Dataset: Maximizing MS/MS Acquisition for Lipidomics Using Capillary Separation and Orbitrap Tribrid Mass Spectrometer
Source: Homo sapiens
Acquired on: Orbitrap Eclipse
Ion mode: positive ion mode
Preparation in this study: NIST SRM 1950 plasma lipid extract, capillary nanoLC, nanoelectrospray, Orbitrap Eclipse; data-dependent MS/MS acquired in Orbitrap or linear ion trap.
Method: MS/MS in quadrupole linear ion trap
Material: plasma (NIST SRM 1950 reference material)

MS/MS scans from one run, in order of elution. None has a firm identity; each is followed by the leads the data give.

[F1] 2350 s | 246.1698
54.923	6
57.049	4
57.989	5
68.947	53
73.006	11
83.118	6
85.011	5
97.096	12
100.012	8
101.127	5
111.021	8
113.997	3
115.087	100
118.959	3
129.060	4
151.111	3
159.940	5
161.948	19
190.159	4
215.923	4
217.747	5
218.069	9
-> Ion formula probably C12H24NO4+. Much of the strong signal is not assigned to this ion.

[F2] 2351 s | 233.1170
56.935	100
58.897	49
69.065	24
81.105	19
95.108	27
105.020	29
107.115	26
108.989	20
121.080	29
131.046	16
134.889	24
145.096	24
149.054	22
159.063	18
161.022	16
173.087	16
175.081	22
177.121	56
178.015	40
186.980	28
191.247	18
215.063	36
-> Ion formula probably C14H17O3+. Another ion of the same compound would help confirm this. Much of the strong signal is not assigned to this ion.

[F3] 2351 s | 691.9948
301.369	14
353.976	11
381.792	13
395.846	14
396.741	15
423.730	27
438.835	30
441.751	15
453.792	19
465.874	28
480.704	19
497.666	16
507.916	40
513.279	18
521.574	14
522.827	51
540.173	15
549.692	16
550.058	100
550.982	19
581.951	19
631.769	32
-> Reads as inorganic or metal-containing ion.

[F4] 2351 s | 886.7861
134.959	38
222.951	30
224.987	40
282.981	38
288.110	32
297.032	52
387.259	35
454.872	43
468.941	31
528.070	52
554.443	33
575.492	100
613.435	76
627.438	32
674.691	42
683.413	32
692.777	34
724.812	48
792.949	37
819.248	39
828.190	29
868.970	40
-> Composition C56H104NO6+; not identified further. Much of the strong signal is not assigned to this ion.

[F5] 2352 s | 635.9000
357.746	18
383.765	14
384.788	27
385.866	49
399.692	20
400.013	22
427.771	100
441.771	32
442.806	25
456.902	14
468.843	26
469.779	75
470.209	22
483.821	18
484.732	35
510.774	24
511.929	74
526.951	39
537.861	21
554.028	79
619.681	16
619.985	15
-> Reads as inorganic or metal-containing ion.

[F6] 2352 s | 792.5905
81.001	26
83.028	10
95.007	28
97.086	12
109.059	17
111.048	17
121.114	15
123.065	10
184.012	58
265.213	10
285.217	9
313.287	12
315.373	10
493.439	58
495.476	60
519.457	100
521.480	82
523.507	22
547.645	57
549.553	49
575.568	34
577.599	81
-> Ion formula probably C46H83NO7P+.

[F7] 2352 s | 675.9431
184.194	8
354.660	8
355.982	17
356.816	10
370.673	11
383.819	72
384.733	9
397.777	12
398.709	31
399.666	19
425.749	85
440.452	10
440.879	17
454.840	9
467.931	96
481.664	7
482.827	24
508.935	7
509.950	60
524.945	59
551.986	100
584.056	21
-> Reads as inorganic or metal-containing ion.

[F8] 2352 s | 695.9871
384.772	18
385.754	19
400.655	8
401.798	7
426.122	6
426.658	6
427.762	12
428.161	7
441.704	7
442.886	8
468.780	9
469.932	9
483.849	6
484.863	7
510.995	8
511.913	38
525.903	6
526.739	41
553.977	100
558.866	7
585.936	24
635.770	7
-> Reads as inorganic or metal-containing ion.

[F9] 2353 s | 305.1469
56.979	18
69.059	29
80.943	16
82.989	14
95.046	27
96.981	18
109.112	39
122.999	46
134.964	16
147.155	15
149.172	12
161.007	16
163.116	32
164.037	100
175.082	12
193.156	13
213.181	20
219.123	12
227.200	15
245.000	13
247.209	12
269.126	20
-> Ion formula probably C14H22N2NaO4+. Another ion of the same compound would help confirm this. Much of the strong signal is not assigned to this ion.

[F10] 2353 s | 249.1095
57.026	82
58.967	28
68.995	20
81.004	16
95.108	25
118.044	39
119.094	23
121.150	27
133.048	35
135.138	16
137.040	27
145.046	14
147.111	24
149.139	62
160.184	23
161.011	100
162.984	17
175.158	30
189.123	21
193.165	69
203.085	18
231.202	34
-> Composition C12H18NaO4+; not identified further. Another ion of the same compound would help confirm this. Much of the strong signal is not assigned to this ion.

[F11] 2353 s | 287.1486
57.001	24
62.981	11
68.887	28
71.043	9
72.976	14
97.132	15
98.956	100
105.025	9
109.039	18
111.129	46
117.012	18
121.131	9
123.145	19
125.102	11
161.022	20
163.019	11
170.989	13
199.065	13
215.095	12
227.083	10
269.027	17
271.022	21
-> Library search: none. No formula scored well.

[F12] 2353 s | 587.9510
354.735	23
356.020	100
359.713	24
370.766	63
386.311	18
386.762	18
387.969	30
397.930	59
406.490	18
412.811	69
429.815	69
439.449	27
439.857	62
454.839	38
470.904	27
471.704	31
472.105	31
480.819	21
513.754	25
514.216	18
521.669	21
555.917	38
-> Reads as inorganic or metal-containing ion.

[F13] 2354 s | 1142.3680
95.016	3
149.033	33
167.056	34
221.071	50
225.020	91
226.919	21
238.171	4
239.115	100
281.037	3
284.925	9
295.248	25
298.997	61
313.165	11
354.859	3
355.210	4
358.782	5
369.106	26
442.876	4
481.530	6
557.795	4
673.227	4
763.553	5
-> Reads as siloxane background ion. A better scan would help confirm this.

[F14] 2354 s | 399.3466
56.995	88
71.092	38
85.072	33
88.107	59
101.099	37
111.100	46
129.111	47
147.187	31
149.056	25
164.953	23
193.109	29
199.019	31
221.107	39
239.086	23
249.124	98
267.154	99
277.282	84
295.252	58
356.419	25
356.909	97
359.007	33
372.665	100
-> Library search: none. No formula scored well.

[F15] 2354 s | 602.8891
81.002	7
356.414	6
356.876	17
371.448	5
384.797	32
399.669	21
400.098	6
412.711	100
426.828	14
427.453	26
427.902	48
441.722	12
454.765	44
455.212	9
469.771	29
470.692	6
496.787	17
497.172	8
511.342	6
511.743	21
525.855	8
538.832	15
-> Reads as inorganic or metal-containing ion.
